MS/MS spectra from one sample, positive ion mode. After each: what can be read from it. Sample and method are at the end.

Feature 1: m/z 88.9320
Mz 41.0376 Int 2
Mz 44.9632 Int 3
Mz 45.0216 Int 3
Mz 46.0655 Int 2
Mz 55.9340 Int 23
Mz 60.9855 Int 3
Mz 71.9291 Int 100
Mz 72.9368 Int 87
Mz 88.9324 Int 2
Reads as inorganic or metal-containing ion.

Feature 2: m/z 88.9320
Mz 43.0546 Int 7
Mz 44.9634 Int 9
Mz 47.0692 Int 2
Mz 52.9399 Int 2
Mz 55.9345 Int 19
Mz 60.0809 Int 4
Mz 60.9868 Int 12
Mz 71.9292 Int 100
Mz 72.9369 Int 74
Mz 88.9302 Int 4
Reads as inorganic or metal-containing ion.

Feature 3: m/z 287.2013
Mz 81.0687 Int 3
Mz 83.0488 Int 6 = C5H7O+
Mz 97.0646 Int 100 = C6H9O+ loss of C13H18O
Mz 109.0643 Int 50 = C7H9O+ loss of C12H18O
Mz 117.0690 Int 3
Mz 123.0795 Int 5 = C8H11O+ loss of C11H16O
Mz 133.0998 Int 6
Mz 145.0985 Int 3
Mz 159.1165 Int 3
Mz 164.8719 Int 13
Mz 225.1651 Int 3
Mz 251.1781 Int 5 = C19H23+ loss of 2 H2O
Mz 269.1883 Int 6
Mz 287.1999 Int 30 = C19H27O2+ precursor
Tentatively 4-Androstene-3,17-dione, CC12CCC3C(CCC4=CC(=O)CCC43C)C1CCC2=O (C19H26O2, [M+H]+). Likely class: Steroids and steroid derivatives.
Ranked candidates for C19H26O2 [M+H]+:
4-Androstene-3,17-dione, CC12CCC3C(CCC4=CC(=O)CCC43C)C1CCC2=O (0.60)
CC1C(=O)CCC2C1CC1C2CCC2=CC(=O)CCC21C (0.04)
not listed (0.36)

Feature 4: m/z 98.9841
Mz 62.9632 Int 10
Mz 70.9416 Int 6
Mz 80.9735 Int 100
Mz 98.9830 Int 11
Reads as inorganic or metal-containing ion.

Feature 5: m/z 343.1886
Mz 41.0389 Int 2
Mz 45.0339 Int 100 = C2H5O+
Mz 55.0542 Int 16 = C4H7+
Mz 57.0699 Int 32 = C4H9+
Mz 59.0491 Int 3
Mz 83.0856 Int 5 = C6H11+
Mz 85.0270 Int 3
Mz 98.9840 Int 8 = H4O4P+
Mz 101.0959 Int 7 = C6H13O+
Mz 124.9996 Int 6 = C2H6O4P+
Mz 143.0104 Int 11 = C2H8O5P+
Mz 243.0967 Int 2
[M+H]+ of C14H31O7P; a weak lead is 2-butoxyethyl bis(2-ethoxyethyl) phosphate, CCCCOCCOP(=O)(OCCOCC)OCCOCC or something close to it.
Ranked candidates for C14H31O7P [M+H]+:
bis(2-butoxyethyl) 2-hydroxyethyl phosphate, CCCCOCCOP(=O)(OCCO)OCCOCCCC (0.30)
CCCCOCCOCCOP(=O)(O)OCCOCCCC (in silico) (0.11)
2-butoxyethyl bis(2-ethoxyethyl) phosphate, CCCCOCCOP(=O)(OCCOCC)OCCOCC (0.03)
not listed (0.56)

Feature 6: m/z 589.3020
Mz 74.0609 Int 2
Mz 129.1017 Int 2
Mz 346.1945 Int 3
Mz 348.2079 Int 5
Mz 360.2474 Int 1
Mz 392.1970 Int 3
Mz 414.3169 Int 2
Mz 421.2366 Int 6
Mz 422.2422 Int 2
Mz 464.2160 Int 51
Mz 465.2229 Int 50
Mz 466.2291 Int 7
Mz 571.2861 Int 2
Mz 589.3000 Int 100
Likely formula C33H40N4O6 ([M+H]+, ion C33H41N4O6+).

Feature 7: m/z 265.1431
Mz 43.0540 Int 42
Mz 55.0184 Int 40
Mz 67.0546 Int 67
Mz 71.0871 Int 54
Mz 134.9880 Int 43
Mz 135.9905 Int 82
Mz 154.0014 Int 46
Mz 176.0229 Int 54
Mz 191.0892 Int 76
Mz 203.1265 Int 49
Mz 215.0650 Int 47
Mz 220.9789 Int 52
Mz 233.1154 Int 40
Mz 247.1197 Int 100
Best ion formula, uncertain: C15H21O4+. Some main peaks are unassigned, so the spectrum may be mixed.

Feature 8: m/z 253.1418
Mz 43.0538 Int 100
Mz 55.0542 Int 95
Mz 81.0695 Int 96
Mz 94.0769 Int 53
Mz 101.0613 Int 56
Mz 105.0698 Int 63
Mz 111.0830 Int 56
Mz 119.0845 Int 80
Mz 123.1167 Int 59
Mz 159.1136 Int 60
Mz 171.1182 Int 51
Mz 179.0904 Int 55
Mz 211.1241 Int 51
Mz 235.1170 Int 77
Best ion formula, uncertain: C12H22NaO4+. The call may need more than this one scan.

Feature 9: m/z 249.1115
Mz 55.0539 Int 100 = C4H7+ loss of C10H10O4
Mz 69.0703 Int 5 = C5H9+ loss of C9H8O4
Mz 107.0463 Int 3
Mz 121.0991 Int 3
Mz 135.0420 Int 9
Mz 139.0378 Int 4
Mz 145.0994 Int 4
Mz 153.0537 Int 62 = C8H9O3+ loss of C6H8O
Mz 153.0879 Int 3
Mz 161.0947 Int 9
Mz 165.0540 Int 13 = C9H9O3+ loss of C5H8O
Mz 175.1085 Int 3
Mz 189.0899 Int 17 = C12H13O2+ loss of C2H4O2
Mz 207.0998 Int 20
Best ion formula, uncertain: C14H17O4+.

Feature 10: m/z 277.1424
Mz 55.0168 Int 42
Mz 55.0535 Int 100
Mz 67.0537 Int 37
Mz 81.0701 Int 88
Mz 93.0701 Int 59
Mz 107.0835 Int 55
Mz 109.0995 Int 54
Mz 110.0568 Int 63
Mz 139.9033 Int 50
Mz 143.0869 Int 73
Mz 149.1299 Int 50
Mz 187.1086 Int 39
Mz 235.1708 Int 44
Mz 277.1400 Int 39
Best ion formula, uncertain: C16H21O4+. The call may need more than this one scan.

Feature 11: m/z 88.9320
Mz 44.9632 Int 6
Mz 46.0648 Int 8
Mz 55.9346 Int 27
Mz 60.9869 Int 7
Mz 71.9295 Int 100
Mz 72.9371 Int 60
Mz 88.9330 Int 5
Reads as inorganic or metal-containing ion.

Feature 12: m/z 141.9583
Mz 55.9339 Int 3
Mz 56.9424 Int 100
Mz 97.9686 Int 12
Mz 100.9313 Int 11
Reads as inorganic or metal-containing ion.

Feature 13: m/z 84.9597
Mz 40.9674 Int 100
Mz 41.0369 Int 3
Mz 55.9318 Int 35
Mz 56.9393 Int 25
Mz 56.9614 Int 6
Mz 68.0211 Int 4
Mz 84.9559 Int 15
Reads as inorganic or metal-containing ion.

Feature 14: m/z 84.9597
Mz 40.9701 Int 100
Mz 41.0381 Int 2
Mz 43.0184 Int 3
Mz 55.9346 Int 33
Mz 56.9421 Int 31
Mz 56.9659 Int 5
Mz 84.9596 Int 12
Reads as inorganic or metal-containing ion.

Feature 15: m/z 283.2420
Mz 67.0544 Int 17 = C5H7+
Mz 81.0694 Int 28 = C6H9+
Mz 83.0856 Int 15 = C6H11+
Mz 85.0283 Int 100
Mz 95.0853 Int 22 = C7H11+ loss of C14H20
Mz 109.1010 Int 19 = C8H13+ loss of C13H18
Mz 119.0492 Int 36
Mz 121.1007 Int 20 = C9H13+ loss of C12H18
Mz 145.1009 Int 17 = C11H13+ loss of C10H18
Mz 159.1160 Int 36 = C12H15+ loss of C9H16
Mz 173.1326 Int 22 = C13H17+ loss of C8H14
Mz 187.1477 Int 18 = C14H19+ loss of C7H12
Mz 201.1629 Int 33 = C15H21+ loss of C6H10
Mz 283.2409 Int 58 = C21H31+ precursor
Best ion formula, uncertain: C21H31+. The call may need more than this one scan.

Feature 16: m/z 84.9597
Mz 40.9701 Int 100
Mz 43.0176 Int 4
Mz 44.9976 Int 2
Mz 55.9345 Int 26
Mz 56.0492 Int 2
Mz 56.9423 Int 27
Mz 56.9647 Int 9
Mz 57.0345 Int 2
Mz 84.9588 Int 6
Reads as inorganic or metal-containing ion.

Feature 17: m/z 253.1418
Mz 57.0698 Int 4 = C4H9+ loss of C10H12O4
Mz 98.9841 Int 20
Mz 109.0647 Int 23 = C7H9O+ loss of C7H12O3
Mz 151.0752 Int 23 = C9H11O2+ loss of C5H10O2
Mz 165.1273 Int 4
Mz 193.1222 Int 100 = C12H17O2+ loss of C2H4O2
Best ion formula, uncertain: C14H21O4+.

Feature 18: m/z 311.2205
Mz 67.0544 Int 15 = C5H7+
Mz 79.0538 Int 18 = C6H7+
Mz 81.0697 Int 29 = C6H9+
Mz 93.0699 Int 13 = C7H9+
Mz 95.0854 Int 27 = C7H11+
Mz 109.1011 Int 20 = C8H13+
Mz 119.0859 Int 11 = C9H11+ loss of C9H20O4
Mz 121.1004 Int 19 = C9H13+ loss of C9H18O4
Mz 147.1169 Int 11 = C11H15+ loss of C7H16O4
Mz 160.0382 Int 11
Mz 275.2000 Int 20 = C18H27O2+ loss of 2 H2O
Mz 278.0684 Int 15
Mz 293.0914 Int 100
Mz 293.2100 Int 28 = C18H29O3+ loss of H2O
Best ion formula, uncertain: C18H31O4+.

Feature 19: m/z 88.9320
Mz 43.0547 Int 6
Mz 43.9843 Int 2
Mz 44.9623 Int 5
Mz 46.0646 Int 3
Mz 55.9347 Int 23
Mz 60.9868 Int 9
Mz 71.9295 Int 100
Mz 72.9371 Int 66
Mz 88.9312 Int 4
Reads as inorganic or metal-containing ion.

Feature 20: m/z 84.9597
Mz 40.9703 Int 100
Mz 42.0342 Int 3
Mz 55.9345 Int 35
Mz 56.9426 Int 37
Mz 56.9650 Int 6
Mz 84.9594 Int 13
Reads as inorganic or metal-containing ion.

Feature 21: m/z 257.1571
Mz 55.0552 Int 33
Mz 67.0544 Int 25 = C5H7+ loss of C9H18O2S
Mz 69.0698 Int 26 = C5H9+ loss of C9H16O2S
Mz 79.0537 Int 10 = C6H7+ loss of C8H18O2S
Mz 81.0696 Int 100 = C6H9+ loss of C8H16O2S
Mz 83.0861 Int 14 = C6H11+ loss of C8H14O2S
Mz 91.0542 Int 12 = C7H7+ loss of C7H18O2S
Mz 93.0709 Int 16
Mz 95.0853 Int 90 = C7H11+ loss of C7H14O2S
Mz 104.1072 Int 14
Mz 119.0866 Int 19
Mz 135.1169 Int 14 = C10H15+ loss of C4H10O2S
Mz 137.1333 Int 17 = C10H17+ loss of C4H8O2S
Mz 161.1310 Int 10
Best ion formula, uncertain: C14H25O2S+.

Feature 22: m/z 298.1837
Mz 67.0545 Int 53 = C5H7+
Mz 79.0545 Int 41 = C6H7+
Mz 81.0695 Int 30 = C6H9+
Mz 91.0535 Int 49 = C7H7+
Mz 93.0704 Int 46 = C7H9+
Mz 95.0854 Int 34 = C7H11+
Mz 105.0696 Int 68 = C8H9+ loss of C8H19NO2S
Mz 107.0836 Int 24
Mz 119.0859 Int 69 = C9H11+ loss of C7H17NO2S
Mz 121.0991 Int 26
Mz 133.1010 Int 32 = C10H13+ loss of C6H15NO2S
Mz 161.1316 Int 100 = C12H17+ loss of C4H11NO2S
Mz 240.1248 Int 31
Mz 271.1442 Int 99
Best ion formula, uncertain: C16H28NO2S+.

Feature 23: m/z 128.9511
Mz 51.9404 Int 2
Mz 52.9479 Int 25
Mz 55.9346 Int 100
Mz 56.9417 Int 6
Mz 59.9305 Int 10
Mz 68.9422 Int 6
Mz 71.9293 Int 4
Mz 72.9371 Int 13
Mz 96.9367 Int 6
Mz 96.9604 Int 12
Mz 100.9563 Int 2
Reads as inorganic or metal-containing ion.

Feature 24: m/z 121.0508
Mz 43.0293 Int 2
Mz 52.0187 Int 2
Mz 65.0388 Int 48
Mz 67.0294 Int 22 = C3H3N2+ loss of C2H2N2
Mz 67.0522 Int 1
Mz 77.0389 Int 4
Mz 79.0539 Int 3
Mz 93.0336 Int 15
Mz 93.0692 Int 1
Mz 94.0400 Int 61 = C4H4N3+ loss of HCN
Mz 121.0508 Int 100 = C5H5N4+ precursor
[M+H]+ of C5H4N4, probably Purine, c1ncc2nc[nH]c2n1.
Ranked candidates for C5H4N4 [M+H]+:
Purine, c1ncc2nc[nH]c2n1 (0.79)
not listed (0.21)

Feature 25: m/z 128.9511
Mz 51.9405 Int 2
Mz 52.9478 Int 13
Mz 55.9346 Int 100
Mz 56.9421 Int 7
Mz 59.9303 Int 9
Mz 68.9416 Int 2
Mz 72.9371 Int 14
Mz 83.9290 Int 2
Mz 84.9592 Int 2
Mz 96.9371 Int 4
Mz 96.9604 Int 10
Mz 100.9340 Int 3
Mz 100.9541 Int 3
Reads as inorganic or metal-containing ion.

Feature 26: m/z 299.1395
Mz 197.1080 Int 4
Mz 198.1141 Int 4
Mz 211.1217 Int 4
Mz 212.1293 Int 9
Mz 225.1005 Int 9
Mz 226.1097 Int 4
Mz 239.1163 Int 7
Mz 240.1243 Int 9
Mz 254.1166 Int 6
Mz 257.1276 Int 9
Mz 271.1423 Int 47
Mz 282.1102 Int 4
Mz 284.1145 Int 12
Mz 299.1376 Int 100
Ion formula C17H19N2O3+; adduct and structure open. Possibly formed in the source.

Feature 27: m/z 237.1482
Mz 55.0545 Int 35 = C4H7+ loss of C10H14O3
Mz 67.0540 Int 21 = C5H7+ loss of C9H14O3
Mz 79.0539 Int 27 = C6H7+ loss of C8H14O3
Mz 81.0696 Int 25 = C6H9+ loss of C8H12O3
Mz 91.0544 Int 19 = C7H7+ loss of C7H14O3
Mz 95.0852 Int 19 = C7H11+ loss of C7H10O3
Mz 97.0641 Int 54 = C6H9O+ loss of C8H12O2
Mz 111.0438 Int 31 = C6H7O2+ loss of C8H14O
Mz 113.0586 Int 36
Mz 125.0592 Int 31 = C7H9O2+ loss of C7H12O
Mz 135.0806 Int 31 = C9H11O+ loss of C5H10O2
Mz 191.1432 Int 20 = C13H19O+ loss of CH2O2
Mz 195.1375 Int 100 = C12H19O2+ loss of C2H2O
Mz 237.1489 Int 37 = C14H21O3+ precursor
Best ion formula, uncertain: C14H21O3+.

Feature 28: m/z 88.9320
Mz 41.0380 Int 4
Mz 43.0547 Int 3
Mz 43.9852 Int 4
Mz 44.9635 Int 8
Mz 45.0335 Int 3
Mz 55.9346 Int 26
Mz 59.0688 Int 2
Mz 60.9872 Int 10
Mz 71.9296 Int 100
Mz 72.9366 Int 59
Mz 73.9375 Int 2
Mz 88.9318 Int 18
Reads as inorganic or metal-containing ion.

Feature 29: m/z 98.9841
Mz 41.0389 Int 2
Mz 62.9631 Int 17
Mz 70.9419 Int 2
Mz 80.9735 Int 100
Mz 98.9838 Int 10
Reads as inorganic or metal-containing ion.

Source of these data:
Organism: Homo sapiens
MS platform: 6545 Q-TOF LC/MS
Study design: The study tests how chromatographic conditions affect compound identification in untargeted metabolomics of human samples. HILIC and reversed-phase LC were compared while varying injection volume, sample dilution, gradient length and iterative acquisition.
This injection: dose: 30 uL injection
Title: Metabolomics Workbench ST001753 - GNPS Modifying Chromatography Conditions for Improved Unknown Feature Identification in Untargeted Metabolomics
